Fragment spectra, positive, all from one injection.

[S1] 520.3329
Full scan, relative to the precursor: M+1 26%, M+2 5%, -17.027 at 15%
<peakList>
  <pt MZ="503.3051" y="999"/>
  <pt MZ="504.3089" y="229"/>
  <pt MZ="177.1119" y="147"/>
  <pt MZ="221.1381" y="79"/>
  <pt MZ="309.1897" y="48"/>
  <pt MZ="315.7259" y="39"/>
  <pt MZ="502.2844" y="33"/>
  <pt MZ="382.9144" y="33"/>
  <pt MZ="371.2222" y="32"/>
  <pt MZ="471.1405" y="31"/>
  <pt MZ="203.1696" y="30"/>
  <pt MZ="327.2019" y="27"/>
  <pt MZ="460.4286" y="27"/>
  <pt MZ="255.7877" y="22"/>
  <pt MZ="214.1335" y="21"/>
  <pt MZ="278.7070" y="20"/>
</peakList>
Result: [M+NH4]+ of C22H46O12, probably undecaethylene glycol, OCCOCCOCCOCCOCCOCCOCCOCCOCCOCCOCCO. Likely class: Organooxygen compounds. This scan alone may not settle the call. Estimated probability 0.80. Eluted at 41.5 min. Energy setting: 35.
Possible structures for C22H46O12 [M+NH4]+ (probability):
undecaethylene glycol, OCCOCCOCCOCCOCCOCCOCCOCCOCCOCCOCCO (0.80)
not listed (0.20)
Annotated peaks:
177.1119 C8H17O4+ (*CCOCCOCCOCCO)
221.1381 C10H21O5+ (*CCOCCOCCOCCOCCO)
503.3051 C22H47O12+ (loss of NH3)

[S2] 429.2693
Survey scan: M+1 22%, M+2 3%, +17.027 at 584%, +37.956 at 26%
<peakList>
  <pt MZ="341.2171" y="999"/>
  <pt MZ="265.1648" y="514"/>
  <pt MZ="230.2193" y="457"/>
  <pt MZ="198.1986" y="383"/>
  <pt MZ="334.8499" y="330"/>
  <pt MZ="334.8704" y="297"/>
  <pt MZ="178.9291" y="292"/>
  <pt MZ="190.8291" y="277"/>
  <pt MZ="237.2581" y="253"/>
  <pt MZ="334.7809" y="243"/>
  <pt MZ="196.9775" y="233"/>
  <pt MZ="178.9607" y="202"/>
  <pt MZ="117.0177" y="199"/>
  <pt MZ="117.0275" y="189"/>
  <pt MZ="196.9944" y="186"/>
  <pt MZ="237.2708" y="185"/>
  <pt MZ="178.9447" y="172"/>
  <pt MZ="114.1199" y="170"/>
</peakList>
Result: Ion formula probably C19H41O10+. This scan alone may not settle the call. Some main peaks are unassigned, so the spectrum may be mixed. Eluted at 44.2 min. Energy setting: 35.

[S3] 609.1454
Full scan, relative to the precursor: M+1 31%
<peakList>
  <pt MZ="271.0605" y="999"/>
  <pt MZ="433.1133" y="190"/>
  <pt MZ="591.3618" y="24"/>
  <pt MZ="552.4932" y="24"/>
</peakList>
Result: Ion formula probably C27H29O16+. Estimated probability 0.65. Eluted at 43.0 min. Energy setting: 35.
Possible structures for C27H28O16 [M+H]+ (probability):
Apigenin 7-glucuronosyl-glucoside, O=C(O)C1OC(OCC2OC(Oc3cc(O)c4c(=O)cc(-c5ccc(O)cc5)oc4c3)C(O)C(O)C2O)C(O)C(O)C1O (0.39)
not listed (0.61)
Annotated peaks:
271.0605 C15H11O5+
433.1133 C21H21O10+

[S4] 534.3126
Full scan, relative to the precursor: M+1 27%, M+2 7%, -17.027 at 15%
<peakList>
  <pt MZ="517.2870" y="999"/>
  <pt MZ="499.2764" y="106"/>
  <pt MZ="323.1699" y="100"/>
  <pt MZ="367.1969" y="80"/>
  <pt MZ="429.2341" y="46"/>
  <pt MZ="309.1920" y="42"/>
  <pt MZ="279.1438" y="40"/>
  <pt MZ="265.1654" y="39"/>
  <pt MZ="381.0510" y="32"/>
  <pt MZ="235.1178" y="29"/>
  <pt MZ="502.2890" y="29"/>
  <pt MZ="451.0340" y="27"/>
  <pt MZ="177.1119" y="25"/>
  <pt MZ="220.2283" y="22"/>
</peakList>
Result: Ion formula probably C22H48NO13+. Estimated probability 0.69. Eluted at 42.4 min. Energy setting: 35.
Annotated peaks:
279.1438 C12H23O7+
309.1920 C14H29O7+
429.2341 C18H37O11+
499.2764 C22H43O12+ (loss of H2O + NH3)
517.2870 C22H45O13+ (loss of NH3)

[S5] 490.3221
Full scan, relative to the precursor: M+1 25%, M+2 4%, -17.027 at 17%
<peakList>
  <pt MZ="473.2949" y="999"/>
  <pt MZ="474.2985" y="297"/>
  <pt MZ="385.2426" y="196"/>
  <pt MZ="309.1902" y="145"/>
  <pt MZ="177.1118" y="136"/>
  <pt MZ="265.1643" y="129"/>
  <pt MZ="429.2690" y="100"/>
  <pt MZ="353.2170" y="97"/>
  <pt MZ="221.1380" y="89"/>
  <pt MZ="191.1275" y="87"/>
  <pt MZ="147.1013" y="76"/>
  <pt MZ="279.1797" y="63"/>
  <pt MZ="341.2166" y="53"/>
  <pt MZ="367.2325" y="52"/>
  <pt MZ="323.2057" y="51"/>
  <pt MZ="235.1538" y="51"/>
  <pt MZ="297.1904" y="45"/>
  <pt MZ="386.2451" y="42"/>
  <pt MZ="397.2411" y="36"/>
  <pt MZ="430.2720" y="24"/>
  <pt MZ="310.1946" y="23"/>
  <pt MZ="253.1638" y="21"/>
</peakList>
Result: Ion formula probably C21H48NO11+. This ion alone may not settle the call. Estimated probability 0.74. Eluted at 45.0 min. Energy setting: 35.
Annotated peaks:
147.1013 C7H15O3+
177.1118 C8H17O4+
191.1275 C9H19O4+
221.1380 C10H21O5+
235.1538 C11H23O5+
265.1643 C12H25O6+
297.1904 C13H29O7+
341.2166 C15H33O8+
385.2426 C17H37O9+
429.2690 C19H41O10+ (loss of C2H7NO)
473.2949 C21H45O11+ (loss of NH3)

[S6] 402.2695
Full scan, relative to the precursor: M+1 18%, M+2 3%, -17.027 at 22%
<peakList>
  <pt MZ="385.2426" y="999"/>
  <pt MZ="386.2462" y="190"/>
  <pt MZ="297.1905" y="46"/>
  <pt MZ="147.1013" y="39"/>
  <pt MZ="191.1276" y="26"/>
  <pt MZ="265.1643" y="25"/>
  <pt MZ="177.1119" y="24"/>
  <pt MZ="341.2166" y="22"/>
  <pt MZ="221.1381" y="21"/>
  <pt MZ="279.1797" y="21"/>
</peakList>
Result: [M+NH4]+ of C17H36O9; best candidate, uncertain: COCCOCCOCCOCCOCCOCCOCCOCCO. Likely class: Organooxygen compounds. Estimated probability 0.51. Eluted at 42.9 min. Energy setting: 35.
Possible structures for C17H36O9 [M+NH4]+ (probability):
COCCOCCOCCOCCOCCOCCOCCOCCO (0.51)
not listed (0.49)
Annotated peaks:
297.1905 C13H29O7+
385.2426 C17H37O9+ (loss of NH3)

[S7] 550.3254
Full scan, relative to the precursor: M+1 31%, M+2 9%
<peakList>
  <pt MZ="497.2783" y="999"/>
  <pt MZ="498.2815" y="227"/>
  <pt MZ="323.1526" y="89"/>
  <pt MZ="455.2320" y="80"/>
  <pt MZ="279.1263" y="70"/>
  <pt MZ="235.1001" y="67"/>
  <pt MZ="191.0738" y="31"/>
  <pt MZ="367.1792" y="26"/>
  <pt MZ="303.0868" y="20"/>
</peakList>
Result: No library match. Candidate ion formulas, none certain: C30H45N3NaO5+ 0.10. Eluted at 44.1 min. Energy setting: 35.

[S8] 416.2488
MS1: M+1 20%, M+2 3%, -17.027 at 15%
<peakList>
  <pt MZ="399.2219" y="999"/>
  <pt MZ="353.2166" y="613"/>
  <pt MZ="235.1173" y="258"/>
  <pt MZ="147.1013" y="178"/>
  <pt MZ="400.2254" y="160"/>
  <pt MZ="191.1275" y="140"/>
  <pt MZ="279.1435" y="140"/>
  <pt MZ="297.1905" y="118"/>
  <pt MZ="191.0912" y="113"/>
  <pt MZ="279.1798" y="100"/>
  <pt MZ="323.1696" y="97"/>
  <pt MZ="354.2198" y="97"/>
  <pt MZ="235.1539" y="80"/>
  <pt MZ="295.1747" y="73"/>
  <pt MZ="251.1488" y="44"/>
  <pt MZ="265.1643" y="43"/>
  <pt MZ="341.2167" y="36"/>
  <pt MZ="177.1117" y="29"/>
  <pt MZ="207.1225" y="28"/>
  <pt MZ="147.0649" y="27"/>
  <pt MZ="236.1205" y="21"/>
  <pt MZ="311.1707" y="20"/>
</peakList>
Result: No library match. Candidate ion formulas, none certain: C17H38NO10+ 0.88. If right, neutral C17H34O10, [M+NH4]+. Under C17H38NO10+: assigned ions: 399.2219 C17H35O10+, 353.2166 C16H33O8+, 323.1696 C14H27O8+, 297.1905 C13H29O7+, 295.1747 C13H27O7+, 279.1798 C13H27O6+, 265.1643 C12H25O6+, 251.1488 C11H23O6+, 235.1539 C11H23O5+, 191.1275 C9H19O4+, 191.0912 C8H15O5+, 147.1013 C7H15O3+. Neutral losses: NH3 to 399.2219. Eluted at 43.8 min. Energy setting: 35.

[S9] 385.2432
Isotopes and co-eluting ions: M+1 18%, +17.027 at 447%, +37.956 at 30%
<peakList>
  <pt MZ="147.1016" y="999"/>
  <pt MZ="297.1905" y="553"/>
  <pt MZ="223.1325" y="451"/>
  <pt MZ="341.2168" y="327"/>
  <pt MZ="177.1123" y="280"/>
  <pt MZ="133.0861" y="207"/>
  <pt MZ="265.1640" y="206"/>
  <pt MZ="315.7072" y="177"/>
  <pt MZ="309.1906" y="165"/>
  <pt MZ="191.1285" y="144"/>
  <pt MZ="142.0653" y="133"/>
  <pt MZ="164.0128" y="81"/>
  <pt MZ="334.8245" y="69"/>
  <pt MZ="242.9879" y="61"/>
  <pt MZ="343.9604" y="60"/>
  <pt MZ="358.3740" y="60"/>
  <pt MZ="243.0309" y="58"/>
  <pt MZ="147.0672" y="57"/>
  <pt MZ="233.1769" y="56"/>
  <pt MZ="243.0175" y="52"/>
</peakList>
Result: Ion C17H37O9+, likely [M+H]+ of C17H36O9; structure open. Estimated probability 0.74. Eluted at 43.1 min. Energy setting: 35.
Possible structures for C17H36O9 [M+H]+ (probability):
COCCOCCOCCOCCOCCOCCOCCOCCO (0.46)
OCCOCCCOCCOCCOCCOCCOCCOCCO (in silico) (0.04)
not listed (0.50)
Annotated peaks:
133.0861 C6H13O3+
147.1016 C7H15O3+
177.1123 C8H17O4+
191.1285 C9H19O4+
265.1640 C12H25O6+
297.1905 C13H29O7+ (loss of C4H8O2)
309.1906 C14H29O7+ (loss of C3H8O2)
341.2168 C15H33O8+ (loss of C2H4O)

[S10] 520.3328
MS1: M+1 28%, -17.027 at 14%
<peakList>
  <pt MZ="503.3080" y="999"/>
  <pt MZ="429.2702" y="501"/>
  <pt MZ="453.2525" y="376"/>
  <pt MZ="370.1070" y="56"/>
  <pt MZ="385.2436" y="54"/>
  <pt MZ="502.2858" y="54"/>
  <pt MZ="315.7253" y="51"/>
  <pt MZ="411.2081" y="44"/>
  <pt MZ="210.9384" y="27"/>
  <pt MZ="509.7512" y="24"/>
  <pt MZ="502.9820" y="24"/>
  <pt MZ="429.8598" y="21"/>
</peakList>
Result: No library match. No formula scored well. Neutral losses: NH3 to 503.3080, C3H9NO2 to 429.2702. Eluted at 43.1 min. Energy setting: 35.

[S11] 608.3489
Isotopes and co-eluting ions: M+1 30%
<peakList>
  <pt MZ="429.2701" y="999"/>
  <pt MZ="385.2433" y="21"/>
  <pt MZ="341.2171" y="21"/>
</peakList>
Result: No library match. Candidate ion formulas, none certain: C25H54NO15+ 0.70. If right, neutral C25H50O15, [M+NH4]+. Eluted at 40.4 min. Energy setting: 35.

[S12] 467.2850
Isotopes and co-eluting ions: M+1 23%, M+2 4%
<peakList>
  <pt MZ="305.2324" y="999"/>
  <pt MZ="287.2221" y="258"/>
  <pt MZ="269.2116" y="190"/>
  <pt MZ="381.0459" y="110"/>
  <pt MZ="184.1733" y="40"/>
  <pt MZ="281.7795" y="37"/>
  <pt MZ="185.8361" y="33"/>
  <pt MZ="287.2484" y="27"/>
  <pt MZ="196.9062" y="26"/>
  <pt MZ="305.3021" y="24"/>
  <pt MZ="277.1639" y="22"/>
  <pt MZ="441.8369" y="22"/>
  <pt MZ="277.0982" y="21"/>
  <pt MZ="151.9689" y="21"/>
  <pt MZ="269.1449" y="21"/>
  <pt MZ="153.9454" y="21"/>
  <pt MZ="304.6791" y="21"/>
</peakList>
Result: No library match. Candidate ion formulas, none certain: C22H43O10+ 0.55. If right, neutral C22H42O10, [M+H]+. Under C22H43O10+: fragment formulas: 305.2324 C16H33O5+, 287.2221 C16H31O4+, 269.2116 C16H29O3+. Neutral losses: C6H10O5 to 305.2324, C6H12O6 to 287.2221. Eluted at 44.6 min. Energy setting: 35.

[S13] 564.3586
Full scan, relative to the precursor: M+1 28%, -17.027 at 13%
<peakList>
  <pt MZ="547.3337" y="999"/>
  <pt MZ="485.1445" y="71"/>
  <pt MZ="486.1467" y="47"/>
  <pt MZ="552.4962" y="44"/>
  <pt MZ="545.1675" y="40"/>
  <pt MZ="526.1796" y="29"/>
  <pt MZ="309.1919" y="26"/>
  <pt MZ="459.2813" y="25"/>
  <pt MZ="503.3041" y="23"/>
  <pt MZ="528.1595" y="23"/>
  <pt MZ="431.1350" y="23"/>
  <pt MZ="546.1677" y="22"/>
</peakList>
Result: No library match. Candidate ion formulas, none certain: C37H46N3O2+ 0.19. Neutral losses: NH3 to 547.3337. Eluted at 42.6 min. Energy setting: 35.

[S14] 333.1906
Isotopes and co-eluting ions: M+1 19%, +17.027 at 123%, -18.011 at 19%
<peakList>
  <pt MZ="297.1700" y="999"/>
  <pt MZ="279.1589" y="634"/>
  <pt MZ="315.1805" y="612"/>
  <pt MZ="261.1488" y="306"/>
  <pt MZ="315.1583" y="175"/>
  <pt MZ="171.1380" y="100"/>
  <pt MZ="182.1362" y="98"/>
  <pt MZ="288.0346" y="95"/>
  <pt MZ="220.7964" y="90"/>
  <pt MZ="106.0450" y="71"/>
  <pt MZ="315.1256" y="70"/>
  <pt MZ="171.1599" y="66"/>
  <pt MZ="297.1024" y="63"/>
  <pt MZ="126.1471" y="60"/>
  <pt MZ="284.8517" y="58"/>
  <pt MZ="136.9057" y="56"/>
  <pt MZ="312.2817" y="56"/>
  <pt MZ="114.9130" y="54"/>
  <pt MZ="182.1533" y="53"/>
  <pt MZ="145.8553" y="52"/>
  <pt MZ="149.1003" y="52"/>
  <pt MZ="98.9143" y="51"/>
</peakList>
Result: Ion formula probably C16H29O7+. Estimated probability 0.81. Eluted at 39.7 min. Energy setting: 35.
Annotated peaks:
171.1380 C10H19O2+
261.1488 C16H21O3+ (loss of H8O4)
279.1589 C16H23O4+ (loss of 3 H2O)
297.1700 C16H25O5+ (loss of 2 H2O)
315.1805 C16H27O6+ (loss of H2O)

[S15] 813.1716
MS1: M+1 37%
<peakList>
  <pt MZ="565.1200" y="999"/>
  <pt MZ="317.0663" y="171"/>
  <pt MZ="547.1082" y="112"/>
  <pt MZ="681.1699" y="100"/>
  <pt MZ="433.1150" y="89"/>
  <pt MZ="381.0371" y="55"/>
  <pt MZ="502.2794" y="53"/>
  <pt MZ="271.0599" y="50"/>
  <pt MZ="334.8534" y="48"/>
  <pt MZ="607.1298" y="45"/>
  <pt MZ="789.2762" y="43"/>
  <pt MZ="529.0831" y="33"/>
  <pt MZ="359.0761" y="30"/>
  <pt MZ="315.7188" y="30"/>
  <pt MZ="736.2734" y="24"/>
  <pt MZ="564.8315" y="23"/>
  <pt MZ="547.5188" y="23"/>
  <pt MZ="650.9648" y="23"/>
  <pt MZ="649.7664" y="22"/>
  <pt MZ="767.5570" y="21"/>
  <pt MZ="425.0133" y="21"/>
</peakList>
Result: Ion formula probably C34H37O23+. Estimated probability 0.58. Eluted at 41.7 min. Energy setting: 35.
Annotated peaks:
271.0599 C15H11O5+
317.0663 C16H13O7+
433.1150 C21H21O10+
547.1082 C25H23O14+
565.1200 C25H25O15+
607.1298 C27H27O16+

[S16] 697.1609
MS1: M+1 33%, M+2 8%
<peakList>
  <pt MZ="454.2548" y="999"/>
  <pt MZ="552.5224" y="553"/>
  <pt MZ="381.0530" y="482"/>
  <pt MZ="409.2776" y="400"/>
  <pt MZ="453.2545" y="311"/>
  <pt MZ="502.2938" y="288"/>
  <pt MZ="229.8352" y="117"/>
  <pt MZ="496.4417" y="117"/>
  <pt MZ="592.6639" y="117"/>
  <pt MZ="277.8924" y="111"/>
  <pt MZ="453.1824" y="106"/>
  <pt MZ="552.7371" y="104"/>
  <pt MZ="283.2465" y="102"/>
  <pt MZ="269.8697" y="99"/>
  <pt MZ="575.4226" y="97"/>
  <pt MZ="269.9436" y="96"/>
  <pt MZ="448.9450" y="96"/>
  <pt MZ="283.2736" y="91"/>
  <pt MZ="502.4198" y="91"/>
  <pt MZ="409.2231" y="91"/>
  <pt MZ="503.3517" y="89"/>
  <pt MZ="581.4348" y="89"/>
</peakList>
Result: Ion formula probably C30H33O19+. This scan alone may not settle the call. Some main peaks are unassigned, so the spectrum may be mixed. Eluted at 39.9 min. Energy setting: 35.

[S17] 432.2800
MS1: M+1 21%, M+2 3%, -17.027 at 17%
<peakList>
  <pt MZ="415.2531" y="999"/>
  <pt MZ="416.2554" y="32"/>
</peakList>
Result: [M+NH4]+ of C18H38O10; best candidate, uncertain: Nonaethylene glycol, OCCOCCOCCOCCOCCOCCOCCOCCOCCO. Estimated probability 0.57. Eluted at 39.5 min. Energy setting: 35.
Possible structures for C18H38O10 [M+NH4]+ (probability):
Nonaethylene glycol, OCCOCCOCCOCCOCCOCCOCCOCCOCCO (0.57)
not listed (0.43)
Annotated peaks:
415.2531 C18H39O10+ (loss of NH3)

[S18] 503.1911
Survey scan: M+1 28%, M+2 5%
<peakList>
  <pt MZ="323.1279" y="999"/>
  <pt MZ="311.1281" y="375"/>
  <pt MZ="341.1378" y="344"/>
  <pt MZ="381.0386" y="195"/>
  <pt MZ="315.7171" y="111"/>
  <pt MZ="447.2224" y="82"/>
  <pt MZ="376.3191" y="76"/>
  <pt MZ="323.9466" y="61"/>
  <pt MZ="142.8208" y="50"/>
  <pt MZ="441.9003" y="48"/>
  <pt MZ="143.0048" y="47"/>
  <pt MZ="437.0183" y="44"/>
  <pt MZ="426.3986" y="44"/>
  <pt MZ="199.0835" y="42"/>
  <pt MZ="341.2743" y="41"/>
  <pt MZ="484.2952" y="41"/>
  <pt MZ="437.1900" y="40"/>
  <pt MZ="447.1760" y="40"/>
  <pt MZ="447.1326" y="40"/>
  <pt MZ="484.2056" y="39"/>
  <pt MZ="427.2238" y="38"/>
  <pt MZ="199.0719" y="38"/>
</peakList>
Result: Ion formula probably C26H31O10+. Estimated probability 0.71. Eluted at 43.5 min. Energy setting: 35.
Annotated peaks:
311.1281 C19H19O4+
323.1279 C20H19O4+
341.1378 C20H21O5+

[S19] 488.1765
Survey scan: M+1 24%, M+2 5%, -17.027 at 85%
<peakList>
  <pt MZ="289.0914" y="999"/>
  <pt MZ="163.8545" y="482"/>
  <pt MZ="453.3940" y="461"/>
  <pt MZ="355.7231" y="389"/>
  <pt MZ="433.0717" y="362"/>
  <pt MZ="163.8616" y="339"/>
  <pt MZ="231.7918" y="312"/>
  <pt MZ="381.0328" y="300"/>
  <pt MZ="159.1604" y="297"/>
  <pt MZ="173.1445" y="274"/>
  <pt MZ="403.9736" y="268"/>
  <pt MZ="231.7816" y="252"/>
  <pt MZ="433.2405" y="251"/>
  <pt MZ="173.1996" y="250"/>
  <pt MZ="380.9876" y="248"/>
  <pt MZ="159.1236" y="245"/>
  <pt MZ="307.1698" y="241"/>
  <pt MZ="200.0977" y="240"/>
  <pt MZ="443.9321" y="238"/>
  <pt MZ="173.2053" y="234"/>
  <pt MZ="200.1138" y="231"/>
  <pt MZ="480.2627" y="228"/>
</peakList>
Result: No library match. No formula scored well. Eluted at 43.9 min. Energy setting: 35.

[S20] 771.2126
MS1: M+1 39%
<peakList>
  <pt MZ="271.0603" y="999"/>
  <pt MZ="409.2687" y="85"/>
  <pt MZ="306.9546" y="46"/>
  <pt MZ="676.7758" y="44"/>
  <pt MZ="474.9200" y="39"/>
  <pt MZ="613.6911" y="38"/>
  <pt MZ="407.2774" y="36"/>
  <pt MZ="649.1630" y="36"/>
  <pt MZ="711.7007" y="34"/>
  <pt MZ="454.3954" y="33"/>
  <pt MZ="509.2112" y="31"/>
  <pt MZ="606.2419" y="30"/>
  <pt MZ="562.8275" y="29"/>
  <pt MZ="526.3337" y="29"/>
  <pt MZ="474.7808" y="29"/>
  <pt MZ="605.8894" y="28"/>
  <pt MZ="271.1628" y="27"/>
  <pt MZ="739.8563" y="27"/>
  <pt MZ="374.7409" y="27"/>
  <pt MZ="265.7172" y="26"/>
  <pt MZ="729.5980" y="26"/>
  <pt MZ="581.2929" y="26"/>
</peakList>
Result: Ion formula probably C37H39O18+. Estimated probability 0.59. Eluted at 39.2 min. Energy setting: 35.
Annotated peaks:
271.0603 C15H11O5+

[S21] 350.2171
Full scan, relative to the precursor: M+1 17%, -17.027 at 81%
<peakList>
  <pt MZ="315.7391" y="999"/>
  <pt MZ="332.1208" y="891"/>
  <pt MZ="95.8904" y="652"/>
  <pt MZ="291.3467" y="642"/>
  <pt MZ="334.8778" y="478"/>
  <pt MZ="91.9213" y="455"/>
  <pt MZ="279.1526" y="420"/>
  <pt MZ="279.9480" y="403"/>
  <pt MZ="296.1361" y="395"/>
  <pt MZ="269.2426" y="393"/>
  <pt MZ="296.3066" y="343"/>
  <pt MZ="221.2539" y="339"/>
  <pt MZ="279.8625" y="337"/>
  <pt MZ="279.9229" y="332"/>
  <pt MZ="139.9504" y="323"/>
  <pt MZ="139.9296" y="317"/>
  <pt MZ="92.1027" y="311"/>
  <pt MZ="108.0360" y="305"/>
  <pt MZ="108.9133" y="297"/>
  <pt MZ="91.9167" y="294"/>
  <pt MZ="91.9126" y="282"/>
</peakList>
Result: Ion formula probably C16H32NO7+. This ion alone may not settle the call. Some main peaks are unassigned, so the spectrum may be mixed. Eluted at 39.6 min. Energy setting: 35.

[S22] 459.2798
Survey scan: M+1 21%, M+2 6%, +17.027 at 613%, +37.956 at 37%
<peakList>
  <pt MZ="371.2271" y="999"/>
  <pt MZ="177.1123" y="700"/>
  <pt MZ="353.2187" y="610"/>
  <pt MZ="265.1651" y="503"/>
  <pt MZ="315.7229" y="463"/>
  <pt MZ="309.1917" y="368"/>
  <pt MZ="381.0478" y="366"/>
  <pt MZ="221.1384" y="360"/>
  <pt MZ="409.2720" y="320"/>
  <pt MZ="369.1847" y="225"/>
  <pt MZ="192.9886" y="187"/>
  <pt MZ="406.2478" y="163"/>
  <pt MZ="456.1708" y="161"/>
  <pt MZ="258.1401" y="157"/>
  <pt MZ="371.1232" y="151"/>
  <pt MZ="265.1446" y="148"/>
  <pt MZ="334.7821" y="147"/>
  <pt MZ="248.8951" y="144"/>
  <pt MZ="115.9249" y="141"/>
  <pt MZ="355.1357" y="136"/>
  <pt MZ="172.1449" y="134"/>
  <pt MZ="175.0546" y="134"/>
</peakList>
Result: [M+H]+ of C20H42O11; best candidate, uncertain: decaethylene glycol, OCCOCCOCCOCCOCCOCCOCCOCCOCCOCCO. Some main peaks are unassigned, so the spectrum may be mixed. Eluted at 40.8 min. Energy setting: 35.

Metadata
Listed for the study as a whole: Petroselinum crispum, blank sample
Acquired on: LTQ-FT (Thermo Fisher Scientific)
Sample metadata: organism: Petroselinum crispum; treatment: greenhouse grown, 34S labeled; tissue: shoot; cultivar: Paramount
Study: LC-MS analysis of parsley
